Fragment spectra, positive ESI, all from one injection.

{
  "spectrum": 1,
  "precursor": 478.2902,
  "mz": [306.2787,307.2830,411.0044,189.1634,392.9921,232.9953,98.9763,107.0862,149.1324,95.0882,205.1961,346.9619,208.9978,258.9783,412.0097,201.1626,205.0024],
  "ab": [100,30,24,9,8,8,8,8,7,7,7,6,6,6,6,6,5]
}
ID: By mass alone: 149.1324 C11H17+, 107.0862 C8H11+. No formula scored well. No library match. tR 386 s.

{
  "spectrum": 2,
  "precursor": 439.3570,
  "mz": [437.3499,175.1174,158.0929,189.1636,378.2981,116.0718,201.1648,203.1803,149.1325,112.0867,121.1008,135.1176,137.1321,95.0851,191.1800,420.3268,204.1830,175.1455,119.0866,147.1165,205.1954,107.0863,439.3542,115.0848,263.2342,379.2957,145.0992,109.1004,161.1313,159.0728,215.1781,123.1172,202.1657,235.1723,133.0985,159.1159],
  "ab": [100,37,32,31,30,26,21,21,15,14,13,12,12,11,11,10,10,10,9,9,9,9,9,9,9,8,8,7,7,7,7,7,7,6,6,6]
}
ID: Ion formula C30H47O2+; adduct and structure open. Some main peaks are unassigned, so the spectrum may be mixed. tR 388 s.

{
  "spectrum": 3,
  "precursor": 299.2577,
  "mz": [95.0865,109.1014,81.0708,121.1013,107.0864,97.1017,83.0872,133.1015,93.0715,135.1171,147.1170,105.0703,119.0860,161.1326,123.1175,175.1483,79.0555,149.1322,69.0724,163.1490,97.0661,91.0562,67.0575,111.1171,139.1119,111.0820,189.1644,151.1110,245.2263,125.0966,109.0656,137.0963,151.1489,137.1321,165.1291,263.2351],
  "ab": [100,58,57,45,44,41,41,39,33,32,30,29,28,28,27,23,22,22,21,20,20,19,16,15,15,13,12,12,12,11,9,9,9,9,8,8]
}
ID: Tentatively the lipid FA 18:1;O (C18H34O3, [M+H]+). Confidence 0.51. tR 419 s.
Peak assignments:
  245.2263 = C18H29+ (3 H2O lost)
  163.1490 = C12H19+
  161.1326 = C12H17+
  151.1489 = C11H19+
  149.1322 = C11H17+
  147.1170 = C11H15+
  139.1119 = C9H15O+
  137.1321 = C10H17+
  137.0963 = C9H13O+
  135.1171 = C10H15+
  133.1015 = C10H13+
  125.0966 = C8H13O+
  123.1175 = C9H15+
  121.1013 = C9H13+
  119.0860 = C9H11+
  111.1171 = C8H15+
  109.1014 = C8H13+
  109.0656 = C7H9O+
  107.0864 = C8H11+
  105.0703 = C8H9+
  97.1017 = C7H13+
  95.0865 = C7H11+
  81.0708 = C6H9+

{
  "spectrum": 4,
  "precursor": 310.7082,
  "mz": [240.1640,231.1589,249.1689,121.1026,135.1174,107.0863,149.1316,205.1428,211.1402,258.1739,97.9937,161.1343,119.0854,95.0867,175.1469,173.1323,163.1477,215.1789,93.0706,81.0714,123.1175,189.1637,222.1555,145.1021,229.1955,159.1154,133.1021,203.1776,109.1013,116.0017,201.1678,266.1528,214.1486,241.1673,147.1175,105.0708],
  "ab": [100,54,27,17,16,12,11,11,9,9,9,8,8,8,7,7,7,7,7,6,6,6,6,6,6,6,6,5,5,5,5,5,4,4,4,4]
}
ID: By mass alone: 107.0863 C8H11+, 93.0706 C7H9+. No formula scored well. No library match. tR 448 s.

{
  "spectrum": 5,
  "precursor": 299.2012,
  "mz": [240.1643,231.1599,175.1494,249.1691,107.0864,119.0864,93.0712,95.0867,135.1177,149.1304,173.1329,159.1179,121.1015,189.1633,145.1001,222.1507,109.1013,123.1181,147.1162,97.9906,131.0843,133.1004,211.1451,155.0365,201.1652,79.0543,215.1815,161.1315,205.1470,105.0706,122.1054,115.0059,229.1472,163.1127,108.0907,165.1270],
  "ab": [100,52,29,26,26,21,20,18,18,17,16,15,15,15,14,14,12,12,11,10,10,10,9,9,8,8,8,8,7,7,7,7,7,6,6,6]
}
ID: By mass alone: 173.1329 C13H17+, 163.1127 C11H15O+, 159.1179 C12H15+, 135.1177 C10H15+, 121.1015 C9H13+, 119.0864 C9H11+, 109.1013 C8H13+, 107.0864 C8H11+, 105.0706 C8H9+, 79.0543 C6H7+. No formula scored well. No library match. tR 449 s.

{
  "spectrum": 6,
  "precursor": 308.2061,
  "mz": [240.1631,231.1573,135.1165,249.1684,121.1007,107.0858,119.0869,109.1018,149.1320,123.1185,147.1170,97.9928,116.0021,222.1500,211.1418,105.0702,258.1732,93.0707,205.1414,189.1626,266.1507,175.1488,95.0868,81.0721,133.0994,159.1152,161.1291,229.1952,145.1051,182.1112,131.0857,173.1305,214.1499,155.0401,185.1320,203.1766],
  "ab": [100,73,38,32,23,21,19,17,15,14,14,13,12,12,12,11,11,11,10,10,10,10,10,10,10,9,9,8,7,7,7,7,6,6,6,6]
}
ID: By mass alone: 161.1291 C7H17N2O2+, 147.1170 C11H15+, 131.0857 C10H11+, 109.1018 C8H13+, 107.0858 C8H11+, 105.0702 C8H9+, 93.0707 C7H9+. No formula scored well. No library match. tR 450 s.

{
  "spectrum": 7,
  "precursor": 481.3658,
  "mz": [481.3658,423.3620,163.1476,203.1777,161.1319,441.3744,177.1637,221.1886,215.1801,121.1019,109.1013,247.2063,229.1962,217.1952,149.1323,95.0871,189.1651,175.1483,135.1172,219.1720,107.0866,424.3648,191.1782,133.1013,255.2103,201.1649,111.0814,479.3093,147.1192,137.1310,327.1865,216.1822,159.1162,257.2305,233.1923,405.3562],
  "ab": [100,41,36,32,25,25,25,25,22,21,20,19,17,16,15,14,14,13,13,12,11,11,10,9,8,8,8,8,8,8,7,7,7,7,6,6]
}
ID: C30H50NaO3+; most likely C30H50O3 as [M+Na]+. No structure assigned. Confidence 0.86. tR 451 s.
Peak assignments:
  481.3658 = C30H50NaO3+ (precursor)
  441.3744 = C30H49O2+ (HNaO lost)
  247.2063 = C17H27O+
  229.1962 = C17H25+
  221.1886 = C13H26NaO+
  219.1720 = C13H24NaO+
  217.1952 = C16H25+
  215.1801 = C16H23+
  201.1649 = C15H21+
  189.1651 = C14H21+
  177.1637 = C13H21+
  175.1483 = C13H19+
  149.1323 = C11H17+
  135.1172 = C10H15+
  133.1013 = C10H13+
  121.1019 = C9H13+
  111.0814 = C7H11O+
  109.1013 = C8H13+
  107.0866 = C8H11+

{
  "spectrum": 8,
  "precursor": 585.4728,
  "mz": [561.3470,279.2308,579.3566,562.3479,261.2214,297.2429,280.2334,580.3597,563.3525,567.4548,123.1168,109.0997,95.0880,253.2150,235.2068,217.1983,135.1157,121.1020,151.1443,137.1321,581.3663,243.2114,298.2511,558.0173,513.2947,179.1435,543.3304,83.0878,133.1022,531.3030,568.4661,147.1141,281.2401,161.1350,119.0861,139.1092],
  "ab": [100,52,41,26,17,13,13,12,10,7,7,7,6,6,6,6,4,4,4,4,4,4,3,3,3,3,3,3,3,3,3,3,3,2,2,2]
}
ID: Tentative composition C34H65O7+. A better scan would help confirm this. Some main peaks are unassigned, so the spectrum may be mixed. tR 452 s.

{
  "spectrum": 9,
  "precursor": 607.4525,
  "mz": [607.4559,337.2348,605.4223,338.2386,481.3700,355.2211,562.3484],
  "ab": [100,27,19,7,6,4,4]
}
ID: Tentative composition C34H64NaO7+. tR 453 s.

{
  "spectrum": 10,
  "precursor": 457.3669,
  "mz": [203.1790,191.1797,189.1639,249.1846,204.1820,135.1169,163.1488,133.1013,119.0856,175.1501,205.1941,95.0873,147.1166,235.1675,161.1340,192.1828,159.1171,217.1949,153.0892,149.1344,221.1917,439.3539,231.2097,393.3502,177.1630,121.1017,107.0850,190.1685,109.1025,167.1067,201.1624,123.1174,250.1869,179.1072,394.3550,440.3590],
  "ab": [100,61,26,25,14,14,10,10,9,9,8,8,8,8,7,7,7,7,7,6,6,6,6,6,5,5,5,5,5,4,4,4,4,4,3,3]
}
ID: [M+H]+ of C30H48O3; a weak lead is Oleanolic acid, CC1(C)CCC2(C(=O)O)CCC3(C)C(=CCC4C5(C)CCC(O)C(C)(C)C5CCC43C)C2C1 or something close to it. Likely class: Prenol lipids. Confidence 0.69. tR 476 s.
Candidates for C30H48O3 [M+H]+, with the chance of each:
  Oleanolic acid, CC1(C)CCC2(C(=O)O)CCC3(C)C(=CCC4C5(C)CCC(O)C(C)(C)C5CCC43C)C2C1 21%
  Ursolic acid, CC1CCC2(C(=O)O)CCC3(C)C(=CCC4C5(C)CCC(O)C(C)(C)C5CCC43C)C2C1C 12%
  Katonic acid, CC1(C(=O)O)CCC2(C)CCC3(C)C(=CCC4C5(C)CCC(O)C(C)(C)C5CCC43C)C2C1 7%
  Ursolic acid (Malol), CC1CC(C(=O)O)C2CCC3(C)C(=CCC4C5(C)CCC(O)C(C)(C)C5CCC43C)C2C1C 5%
  Oleanolic Acid (Caryophyllin), CC1(C)CC(C(=O)O)C2CCC3(C)C(=CCC4C5(C)CCC(O)C(C)(C)C5CCC43C)C2C1 5%
  other 50%
Peak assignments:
  249.1846 = C16H25O2+
  221.1917 = C15H25O+
  217.1949 = C16H25+
  203.1790 = C15H23+
  191.1797 = C14H23+
  189.1639 = C14H21+
  167.1067 = C10H15O2+
  163.1488 = C12H19+
  159.1171 = C12H15+
  147.1166 = C11H15+
  135.1169 = C10H15+
  133.1013 = C10H13+
  123.1174 = C9H15+
  121.1017 = C9H13+
  119.0856 = C9H11+
  109.1025 = C8H13+
  107.0850 = C8H11+

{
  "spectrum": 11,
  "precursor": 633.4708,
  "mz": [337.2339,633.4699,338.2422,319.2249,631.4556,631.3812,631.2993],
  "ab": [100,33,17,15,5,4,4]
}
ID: C36H66NaO7+; most likely C36H66O7 as [M+Na]+. No structure assigned. tR 478 s.

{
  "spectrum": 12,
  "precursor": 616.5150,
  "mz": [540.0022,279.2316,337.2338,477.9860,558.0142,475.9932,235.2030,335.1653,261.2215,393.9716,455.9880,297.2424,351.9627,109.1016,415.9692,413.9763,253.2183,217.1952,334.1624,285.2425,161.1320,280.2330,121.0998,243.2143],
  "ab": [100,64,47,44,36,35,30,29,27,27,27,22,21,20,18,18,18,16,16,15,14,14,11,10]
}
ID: Tentative composition C35H70NO7+. Some main peaks are unassigned, so the spectrum may be mixed. tR 497 s.

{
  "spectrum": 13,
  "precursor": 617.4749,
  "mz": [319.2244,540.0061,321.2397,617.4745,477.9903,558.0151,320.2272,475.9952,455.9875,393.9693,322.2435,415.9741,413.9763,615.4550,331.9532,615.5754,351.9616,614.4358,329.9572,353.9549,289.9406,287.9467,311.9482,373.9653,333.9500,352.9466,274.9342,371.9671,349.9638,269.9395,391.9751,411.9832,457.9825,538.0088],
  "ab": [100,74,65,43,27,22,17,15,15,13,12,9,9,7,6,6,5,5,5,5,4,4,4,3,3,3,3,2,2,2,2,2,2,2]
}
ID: Tentative composition C36H66NaO6+. A better scan would help confirm this. tR 519 s.

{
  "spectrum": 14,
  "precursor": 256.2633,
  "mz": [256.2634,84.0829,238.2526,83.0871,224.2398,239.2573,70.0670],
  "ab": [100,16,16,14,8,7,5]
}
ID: Ion formula C16H34NO+; adduct and structure open. A better scan would help confirm this. tR 524 s.

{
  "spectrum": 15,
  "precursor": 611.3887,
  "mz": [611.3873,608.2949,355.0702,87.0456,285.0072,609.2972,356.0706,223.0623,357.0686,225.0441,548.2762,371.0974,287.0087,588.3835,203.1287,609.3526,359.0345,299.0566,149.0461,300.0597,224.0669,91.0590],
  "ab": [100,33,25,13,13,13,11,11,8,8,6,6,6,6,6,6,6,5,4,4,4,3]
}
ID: Reads as siloxane background ion. A better scan would help confirm this. Confidence 0.93. tR 531 s.

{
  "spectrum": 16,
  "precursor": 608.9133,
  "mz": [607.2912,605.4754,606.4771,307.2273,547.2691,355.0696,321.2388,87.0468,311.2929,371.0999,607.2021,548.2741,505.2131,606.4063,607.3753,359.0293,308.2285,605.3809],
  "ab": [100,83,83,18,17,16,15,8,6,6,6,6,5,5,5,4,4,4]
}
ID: Reads as siloxane background ion. A better scan would help confirm this. Confidence 0.93. tR 532 s.

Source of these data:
Organism or sample type: Mus musculus
MS platform: maXis
Preparation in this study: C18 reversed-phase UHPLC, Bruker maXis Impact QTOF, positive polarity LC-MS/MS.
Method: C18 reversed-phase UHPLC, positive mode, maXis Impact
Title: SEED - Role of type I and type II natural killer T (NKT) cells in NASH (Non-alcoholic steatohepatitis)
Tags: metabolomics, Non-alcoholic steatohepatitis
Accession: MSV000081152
